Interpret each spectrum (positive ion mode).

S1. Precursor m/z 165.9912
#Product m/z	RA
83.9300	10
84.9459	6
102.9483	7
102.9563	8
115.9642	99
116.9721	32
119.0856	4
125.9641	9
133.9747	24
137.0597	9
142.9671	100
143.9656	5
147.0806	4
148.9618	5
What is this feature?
Reads as inorganic or metal-containing ion. Estimated probability 0.80. RT = 151 s

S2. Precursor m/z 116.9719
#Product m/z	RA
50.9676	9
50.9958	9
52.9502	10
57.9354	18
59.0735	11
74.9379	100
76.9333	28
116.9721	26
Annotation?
Reads as inorganic or metal-containing ion. Estimated probability 0.80. RT = 164 s

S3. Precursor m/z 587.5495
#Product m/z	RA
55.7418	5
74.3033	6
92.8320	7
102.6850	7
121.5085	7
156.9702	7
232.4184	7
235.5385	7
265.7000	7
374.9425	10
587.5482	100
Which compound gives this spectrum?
Ion formula C36H72N2NaO2+; adduct and structure open. Another ion of the same compound would help confirm this. RT = 226 s

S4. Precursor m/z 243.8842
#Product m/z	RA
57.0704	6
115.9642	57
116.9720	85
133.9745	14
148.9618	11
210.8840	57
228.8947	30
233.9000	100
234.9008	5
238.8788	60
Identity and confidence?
Reads as inorganic or metal-containing ion. Estimated probability 0.80. RT = 359 s

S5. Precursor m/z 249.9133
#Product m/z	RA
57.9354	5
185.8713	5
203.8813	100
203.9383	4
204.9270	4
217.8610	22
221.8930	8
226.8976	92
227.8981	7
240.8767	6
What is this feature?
Reads as inorganic or metal-containing ion. Estimated probability 0.80. RT = 360 s

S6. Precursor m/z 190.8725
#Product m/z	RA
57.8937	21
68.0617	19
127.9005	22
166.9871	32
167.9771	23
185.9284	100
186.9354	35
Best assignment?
Reads as inorganic or metal-containing ion. Estimated probability 0.80. RT = 402 s

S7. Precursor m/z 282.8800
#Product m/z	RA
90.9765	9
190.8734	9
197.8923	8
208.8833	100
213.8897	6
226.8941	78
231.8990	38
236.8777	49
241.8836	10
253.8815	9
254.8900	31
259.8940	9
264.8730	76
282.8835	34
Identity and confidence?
Reads as inorganic or metal-containing ion. Estimated probability 0.80. RT = 406 s

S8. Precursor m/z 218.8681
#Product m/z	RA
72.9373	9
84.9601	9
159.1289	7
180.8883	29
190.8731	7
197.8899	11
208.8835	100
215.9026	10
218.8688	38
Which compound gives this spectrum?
Reads as inorganic or metal-containing ion. Estimated probability 0.80. RT = 411 s

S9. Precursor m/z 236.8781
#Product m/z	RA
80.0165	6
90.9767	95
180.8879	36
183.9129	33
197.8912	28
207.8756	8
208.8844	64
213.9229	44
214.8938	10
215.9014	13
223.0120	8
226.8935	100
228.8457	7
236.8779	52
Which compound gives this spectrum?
Reads as inorganic or metal-containing ion. Estimated probability 0.80. RT = 421 s

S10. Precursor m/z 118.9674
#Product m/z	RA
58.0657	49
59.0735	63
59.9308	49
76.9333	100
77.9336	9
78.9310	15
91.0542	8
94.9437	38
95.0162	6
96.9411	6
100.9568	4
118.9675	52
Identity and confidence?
Reads as inorganic or metal-containing ion. Estimated probability 0.80. RT = 602 s

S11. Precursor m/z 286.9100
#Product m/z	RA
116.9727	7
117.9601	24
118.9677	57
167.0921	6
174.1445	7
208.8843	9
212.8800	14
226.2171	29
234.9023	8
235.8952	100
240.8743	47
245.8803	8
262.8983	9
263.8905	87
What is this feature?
Reads as inorganic or metal-containing ion. Estimated probability 0.80. RT = 615 s

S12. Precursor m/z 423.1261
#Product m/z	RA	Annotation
91.0342	2
93.0700	5	C7H9+
179.8879	2
313.7850	3
333.1310	52	C16H22NaO6+ (loss of C2H2O4)
349.6765	2
423.1267	100	C18H24NaO10+ (precursor)
Which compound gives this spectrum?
Ion formula probably C18H24NaO10+. Estimated probability 0.87. RT = 618 s.
Chance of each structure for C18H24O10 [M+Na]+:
- CC(=O)OC(CC(C)OC(=O)C(=O)O)CC(CC1CC=CC(=O)O1)OC(C)=O (in silico), p=10%
- CC(=O)OC(C)CC(CC(CC1CC=CC(=O)O1)OC(C)=O)OC(=O)C(=O)O (in silico), p=4%
- none of these, p=86%

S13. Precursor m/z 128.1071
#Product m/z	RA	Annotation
54.9200	3
60.0450	30	C2H6NO+ (loss of C5H8)
69.0704	26	C5H9+ (loss of C2H5NO)
89.8892	3
91.0354	3
128.1071	100	C7H14NO+ (precursor)
What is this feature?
C7H14NO+; most likely C7H13NO as [M+H]+. No structure assigned. Estimated probability 0.85. RT = 766 s

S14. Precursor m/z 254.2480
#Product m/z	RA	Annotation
55.0549	5	C4H7+
57.0704	12	C4H9+
60.0449	31	C2H6NO+
69.0702	27	C5H9+
83.0856	20	C6H11+
97.1013	13	C7H13+
111.1170	9	C8H15+
125.1325	5	C9H17+
212.2375	50	C14H30N+ (loss of C2H2O)
213.1131	4
220.8851	5
237.1146	4
243.9009	3
254.2478	100	C16H32NO+ (precursor)
Best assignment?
C16H32NO+; most likely C16H31NO as [M+H]+. No structure assigned. Estimated probability 0.79. RT = 831 s

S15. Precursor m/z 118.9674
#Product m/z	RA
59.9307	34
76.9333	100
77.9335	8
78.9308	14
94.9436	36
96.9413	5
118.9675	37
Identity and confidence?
Reads as inorganic or metal-containing ion. Estimated probability 0.80. RT = 835 s

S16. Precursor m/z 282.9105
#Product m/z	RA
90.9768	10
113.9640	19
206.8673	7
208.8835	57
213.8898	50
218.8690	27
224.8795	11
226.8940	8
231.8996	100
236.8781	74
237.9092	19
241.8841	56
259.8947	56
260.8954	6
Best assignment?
Reads as inorganic or metal-containing ion. Estimated probability 0.80. RT = 871 s

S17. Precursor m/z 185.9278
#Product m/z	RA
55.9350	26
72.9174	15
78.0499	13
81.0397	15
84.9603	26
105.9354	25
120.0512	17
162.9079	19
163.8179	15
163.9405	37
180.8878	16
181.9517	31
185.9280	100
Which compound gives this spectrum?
Reads as inorganic or metal-containing ion. Estimated probability 0.65. RT = 883 s

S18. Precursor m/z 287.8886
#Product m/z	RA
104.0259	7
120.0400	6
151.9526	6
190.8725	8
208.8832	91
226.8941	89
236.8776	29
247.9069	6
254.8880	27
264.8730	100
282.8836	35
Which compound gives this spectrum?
Reads as inorganic or metal-containing ion. Estimated probability 0.80. RT = 901 s

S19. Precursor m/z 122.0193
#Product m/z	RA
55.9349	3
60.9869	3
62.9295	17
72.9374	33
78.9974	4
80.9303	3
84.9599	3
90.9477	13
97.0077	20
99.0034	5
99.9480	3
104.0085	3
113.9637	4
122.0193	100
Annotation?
Reads as inorganic or metal-containing ion. This scan alone may not settle the call. Estimated probability 0.78. RT = 908 s

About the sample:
Mass spectrometer: Q Exactive
Method: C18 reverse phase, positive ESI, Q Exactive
Run type: blank
Project: ABX 3D Mouse Plates 17-21
Keywords: Antibiotics, mouse models
MassIVE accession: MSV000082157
